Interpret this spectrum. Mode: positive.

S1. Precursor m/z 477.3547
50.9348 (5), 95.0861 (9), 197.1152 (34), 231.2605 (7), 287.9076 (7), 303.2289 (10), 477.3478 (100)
Small ions: 95.0861 C7H11+. Eluted at 494 s.

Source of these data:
Source: Homo sapiens
Instrument: Q Exactive
Sample: extract: methanol-water (4:1); method: C18 reverse phase, positive mode, Q Exactive; material: blood plasma; clinical group: healthy
Project: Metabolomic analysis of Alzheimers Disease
